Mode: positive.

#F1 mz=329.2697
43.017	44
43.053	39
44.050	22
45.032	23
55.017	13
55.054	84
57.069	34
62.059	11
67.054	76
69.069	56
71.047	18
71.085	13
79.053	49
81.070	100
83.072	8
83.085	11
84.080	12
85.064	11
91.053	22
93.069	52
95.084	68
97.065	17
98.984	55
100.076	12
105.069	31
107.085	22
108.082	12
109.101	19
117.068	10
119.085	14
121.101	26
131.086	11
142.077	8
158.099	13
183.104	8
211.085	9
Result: By mass alone: 121.101 C9H13+, 109.101 C8H13+, 105.069 C8H9+, 100.076 C5H10NO+, 97.065 C6H9O+, 93.069 C7H9+, 83.085 C6H11+, 81.070 C6H9+, 71.085 C5H11+, 67.054 C5H7+, 57.069 C4H9+, 55.054 C4H7+. Retention time: 3.8 min.

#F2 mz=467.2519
60.046	6
69.068	8
72.044	20	C3H6NO+
75.026	18
84.080	58	C5H10N+
86.096	35	C5H12N+
110.071	17	C5H8N3+
110.095	15
124.062	7
125.069	7
126.091	8	C7H12NO+
128.069	8
128.108	6
130.087	20	C6H12NO2+
148.110	15
155.116	8
165.100	7
179.119	11
191.118	67	C11H15N2O+
193.133	36	C11H17N2O+
252.172	24	C15H24O3+•
275.175	23	C16H23N2O2+ (C6H12N2O5 lost)
296.160	19	C14H22N3O4+ (C8H13NO3 lost)
316.199	6
318.217	60	C18H28N3O2+ (C4H7NO5 lost)
320.197	25	C17H26N3O3+ (C5H9NO4 lost)
336.229	18	C20H32O4+•
362.207	100	C19H28N3O4+ (C3H7NO3 lost)
379.235	6
379.268	13
380.218	19
383.228	8	C18H31N4O5+ (C4H4O2 lost)
421.241	8
423.262	15
425.240	40
467.252	39	C22H35N4O7+ (precursor)
Result: Ion C22H35N4O7+, likely [M+H]+ of C22H34N4O7; structure open. Likely class: Carboxylic acids and derivatives. Retention time: 5.0 min.
Structure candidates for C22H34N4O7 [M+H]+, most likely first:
- CC(=O)NC(CCCCN=c1ccn(CCCCC(NC(C)=O)C(=O)O)c(C)c1O)C(=O)O 0.10
- something else 0.90

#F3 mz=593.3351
166.086	4	C9H12NO2+
180.102	38	C10H14NO2+
285.160	5
301.155	7	C17H21N2O3+
303.170	4	C17H23N2O3+
343.165	46	C19H23N2O4+
344.173	100	C19H24N2O4+•
345.181	30	C19H25N2O4+
468.249	22	C26H34N3O5+ (C7H11NO lost)
470.264	6	C26H36N3O5+ (C7H9NO lost)
Result: Ion C33H45N4O6+, likely [M+H]+ of C33H44N4O6; structure open. Likely class: Tetrapyrroles and derivatives. Retention time: 4.0 min.
Structure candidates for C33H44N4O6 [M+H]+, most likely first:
- CCC1=C(C)C(Cc2[nH]c(C=C3N=C(CC4NC(=O)C(C)C4CC)C(C)=C3CCC(=O)O)c(CCC(=O)O)c2C)NC1=O (in silico) 0.16
- something else 0.84

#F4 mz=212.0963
41.038	47	C3H5+ (C4H13NO4S lost)
42.033	5	C2H4N+ (C5H14O4S lost)
44.049	13	C2H6N+ (C5H12O4S lost)
45.033	63	C2H5O+ (C5H13NO3S lost)
46.065	10	C2H8N+ (C5H10O4S lost)
56.049	5	C3H6N+ (C4H12O4S lost)
58.065	100	C3H8N+ dimethyliminium
59.049	5	C3H7O+ (C4H11NO3S lost)
70.065	6	C4H8N+ (C3H10O4S lost)
72.081	20	C4H10N+ (C3H8O4S lost)
83.060	9
88.075	10	C4H10NO+ (C3H8O3S lost)
96.067	3
123.011	6	C3H7O3S+ (C4H11NO lost)
124.086	5
Result: [M]+ of C7H18NO4S, probably C[N+](C)(CCO)CCCS(=O)(=O)[O-]. Likely class: Organic sulfonic acids and derivatives. Retention time: 5.2 min.
Structure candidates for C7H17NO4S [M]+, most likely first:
- C[N+](C)(CCO)CCCS(=O)(=O)[O-] 0.81
- something else 0.19

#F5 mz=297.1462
57.069	3	C4H9+
60.044	5	C2H6NO+
69.069	5	C5H9+
83.086	4	C6H11+
84.043	2	C4H6NO+
84.080	26	C5H10N+
85.064	3	C5H9O+
86.097	6	C5H12N+
96.044	2	C5H6NO+
97.101	2	C7H13+
102.092	2	C5H12NO+ (C9H9NO4 lost)
109.100	2	C8H13+ (C6H8N2O5 lost)
110.097	8	C7H12N+ (C7H9NO5 lost)
121.100	2
123.079	4	C8H11O+ (C6H10N2O4 lost)
126.054	18	C6H8NO2+ (C8H13NO3 lost)
126.091	13	C7H12NO+ (C7H9NO4 lost)
128.107	3	C7H14NO+ (C7H7NO4 lost)
130.086	16	C6H12NO2+ (C8H9NO3 lost)
134.097	2	C9H12N+ (C5H9NO5 lost)
150.090	4
154.085	3
172.097	4	C8H14NO3+ (C6H7NO2 lost)
188.072	2
192.102	27	C11H14NO2+ (C3H7NO3 lost)
194.116	3	C11H16NO2+ (C3H5NO3 lost)
209.128	3	C11H17N2O2+ (C3H4O3 lost)
210.111	3
211.146	2
217.103	2
237.087	2	C11H13N2O4+ (C3H8O lost)
251.150	4
253.161	3
255.134	18	C12H19N2O4+ (C2H2O lost)
279.134	2	C14H19N2O4+ (H2O lost)
297.145	100	C14H21N2O5+ (precursor)
Result: Ion C14H21N2O5+, likely [M+H]+ of C14H20N2O5; structure open. Likely class: Carboxylic acids and derivatives. Retention time: 4.9 min.
Structure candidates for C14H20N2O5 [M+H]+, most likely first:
- CC(=O)NC(CCCCn1cc(O)c(=O)cc1C)C(=O)O (in silico) 0.11
- CC(=O)NC(CCCCn1ccc(=O)c(O)c1C)C(=O)O (in silico) 0.07
- something else 0.82

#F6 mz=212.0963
41.038	31	C3H5+ (C4H13NO4S lost)
42.034	3
44.049	6	C2H6N+ (C5H12O4S lost)
45.033	100	C2H5O+ (C5H13NO3S lost)
46.065	4	C2H8N+ (C5H10O4S lost)
58.065	62	C3H8N+ dimethyliminium
59.048	5	C3H7O+ (C4H11NO3S lost)
72.080	12	C4H10N+ (C3H8O4S lost)
88.075	9	C4H10NO+ (C3H8O3S lost)
Result: [M]+ of C7H18NO4S, probably C[N+](C)(CCO)CCCS(=O)(=O)[O-]. Likely class: Organic sulfonic acids and derivatives. Retention time: 4.7 min.
Structure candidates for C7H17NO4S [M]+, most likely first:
- C[N+](C)(CCO)CCCS(=O)(=O)[O-] 0.81
- something else 0.19

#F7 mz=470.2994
70.065	100	C4H8N+
84.081	3
85.028	4
86.096	33	C5H12N+
141.102	29	C7H13N2O+
169.097	13	C8H13N2O2+
171.149	5	C9H19N2O+
175.107	6	C7H15N2O3+
236.146	5
272.160	4
Result: Tentative composition C22H40N5O6+. Retention time: 4.4 min.

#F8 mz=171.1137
56.048	3
81.069	3
108.081	12	C7H10N+ (CH5NO2 lost)
125.107	100	C7H13N2+ (CH2O2 lost)
126.091	3
154.086	5	C8H12NO2+ (NH3 lost)
171.112	18	C8H15N2O2+ (precursor)
Result: Ion C8H15N2O2+, likely [M+H]+ of C8H14N2O2; structure open. Retention time: 4.7 min.

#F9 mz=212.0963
41.038	50	C3H5+ (C4H13NO4S lost)
44.049	14	C2H6N+ (C5H12O4S lost)
45.033	55	C2H5O+ (C5H13NO3S lost)
46.065	10	C2H8N+ (C5H10O4S lost)
56.050	3
58.065	100	C3H8N+ dimethyliminium
59.049	5	C3H7O+ (C4H11NO3S lost)
70.065	6	C4H8N+ (C3H10O4S lost)
72.081	21	C4H10N+ (C3H8O4S lost)
83.060	5
88.076	14	C4H10NO+ (C3H8O3S lost)
123.011	4
124.086	4
Result: [M]+ of C7H18NO4S, probably C[N+](C)(CCO)CCCS(=O)(=O)[O-]. Likely class: Organic sulfonic acids and derivatives. Retention time: 5.1 min.
Structure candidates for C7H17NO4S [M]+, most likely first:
- C[N+](C)(CCO)CCCS(=O)(=O)[O-] 0.81
- something else 0.19

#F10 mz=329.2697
43.053	12
44.048	33
59.048	22	C3H7O+
62.060	100
67.054	54	C5H7+
69.069	100	C5H9+
71.050	13	C4H7O+
79.053	20	C6H7+
81.070	68	C6H9+
83.084	42
84.087	17
85.065	20	C5H9O+
85.103	24
93.069	23
95.085	67	C7H11+
98.985	33
102.053	20
105.070	15	C8H9+
107.084	19	C8H11+
109.101	57	C8H13+
119.084	12
121.102	48	C9H13+
123.118	37
133.101	28	C10H13+ (C9H24O4 lost)
135.115	15
139.112	16	C9H15O+ (C10H22O3 lost)
147.118	15	C11H15+ (C8H22O4 lost)
149.134	16
151.111	12	C10H15O+ (C9H22O3 lost)
155.108	32
160.118	12
161.133	38
163.147	14	C12H19+ (C7H18O4 lost)
170.156	16
261.220	14	C18H29O+ (CH8O3 lost)
279.228	29
Result: Composition C19H37O4+; not identified further. This scan alone may not settle the call. Retention time: 3.7 min.

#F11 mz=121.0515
43.028	2
52.017	2	C3H2N+ (C2H3N3 lost)
67.029	10	C3H3N2+ (C2H2N2 lost)
94.040	43	C4H4N3+ (HCN lost)
121.051	100	C5H5N4+ (precursor)
Result: [M+H]+ of C5H4N4, probably Purine, c1ncc2nc[nH]c2n1. Retention time: 4.6 min.
Structure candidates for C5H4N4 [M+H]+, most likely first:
- Purine, c1ncc2nc[nH]c2n1 0.86
- something else 0.14

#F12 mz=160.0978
41.038	16	C3H5+ (C4H9NO3 lost)
42.034	5	C2H4N+ (C5H10O3 lost)
43.017	26	C2H3O+ (C5H11NO2 lost)
44.013	69	CH2NO+ (C6H12O2 lost)
45.034	7	C2H5O+ (C5H9NO2 lost)
55.017	7	C3H3O+ (C4H11NO2 lost)
55.054	86	C4H7+ (C3H7NO3 lost)
56.049	100	C3H6N+ (C4H8O3 lost)
57.033	11	C3H5O+ (C4H9NO2 lost)
57.070	8	C4H9+ (C3H5NO3 lost)
59.048	13	C3H7O+ (C4H7NO2 lost)
60.042	4
65.039	4	C5H5+ (C2H9NO3 lost)
72.044	7	C3H6NO+ (C4H8O2 lost)
82.065	25	C5H8N+ (C2H6O3 lost)
100.076	58	C5H10NO+ (C2H4O2 lost)
105.070	5
144.085	5
Result: Tentatively C2:0 N-Acyl 5-aminovaleric acid, CC(=O)NCCCCC(=O)O or a related isomer (C7H13NO3, [M+H]+). Retention time: 5.3 min.
Structure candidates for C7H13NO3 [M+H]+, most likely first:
- C2:0 N-Acyl 5-aminovaleric acid, CC(=O)NCCCCC(=O)O 0.38
- something else 0.62

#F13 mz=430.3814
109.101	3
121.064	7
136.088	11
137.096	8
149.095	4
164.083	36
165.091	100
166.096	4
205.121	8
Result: By mass alone: 165.091 C10H13O2+, 137.096 C9H13O+, 121.064 C8H9O+. Retention time: 3.9 min.

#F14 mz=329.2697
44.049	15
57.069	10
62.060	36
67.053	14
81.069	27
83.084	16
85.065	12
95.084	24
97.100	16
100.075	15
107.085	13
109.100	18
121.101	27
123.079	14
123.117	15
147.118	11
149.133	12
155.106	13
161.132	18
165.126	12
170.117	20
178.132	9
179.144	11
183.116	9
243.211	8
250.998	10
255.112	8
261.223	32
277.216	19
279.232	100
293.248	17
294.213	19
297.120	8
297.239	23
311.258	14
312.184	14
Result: Composition C19H37O4+; not identified further. This scan alone may not settle the call. Retention time: 3.8 min.

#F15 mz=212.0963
41.038	13	C3H5+ (C4H13NO4S lost)
45.033	33	C2H5O+ (C5H13NO3S lost)
46.065	5	C2H8N+ (C5H10O4S lost)
58.065	11	C3H8N+ (C4H10O4S lost)
59.049	10	C3H7O+ (C4H11NO3S lost)
70.064	1
72.081	26	C4H10N+ (C3H8O4S lost)
86.097	2	C5H12N+ (C2H6O4S lost)
88.076	4	C4H10NO+ (C3H8O3S lost)
89.059	10	C4H9O2+ (C3H9NO2S lost)
90.091	45	C4H12NO+ (C3H6O3S lost)
109.076	2
123.011	40	C3H7O3S+ (C4H11NO lost)
124.087	8
166.053	2
166.096	2
168.069	19	C5H14NO3S+ (C2H4O lost)
212.095	100	C7H18NO4S+ (precursor)
Result: Composition C7H18NO4S+; not identified further. Likely class: Organic sulfonic acids and derivatives. Retention time: 5.1 min.
Structure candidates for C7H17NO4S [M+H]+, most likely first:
- C[N+](C)(CCO)CCCS(=O)(=O)[O-] 0.30
- something else 0.70

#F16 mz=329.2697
44.049	15
55.018	18	C3H3O+
60.044	17
62.060	71
63.063	18
67.054	53	C5H7+
69.069	15	C5H9+
71.049	15	C4H7O+
71.085	23	C5H11+
81.069	80	C6H9+
83.085	41	C6H11+
85.064	21	C5H9O+
91.054	20	C7H7+
93.070	29	C7H9+
95.085	100	C7H11+
97.101	22	C7H13+
98.984	25
100.075	21
107.085	43	C8H11+
109.101	65	C8H13+
119.085	12	C9H11+
121.100	32	C9H13+
123.117	36	C9H15+
135.116	50
137.130	13
139.110	19
155.106	14	C9H15O2+ (C10H22O2 lost)
158.095	19
161.096	15	C11H13O+ (C8H24O3 lost)
163.111	18	C11H15O+ (C8H22O3 lost)
170.118	31
187.151	16
194.154	22
224.142	19
243.213	23
287.177	39
Result: Ion C19H37O4+, likely [M+H]+ of C19H36O4; structure open. Retention time: 3.8 min.

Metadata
Source: Mus musculus
Mass spectrometer: Agilent 6545 series quadrupole
Mouse group: A
Material: feces
Strain: C57BL/6
Time: day 14
Study: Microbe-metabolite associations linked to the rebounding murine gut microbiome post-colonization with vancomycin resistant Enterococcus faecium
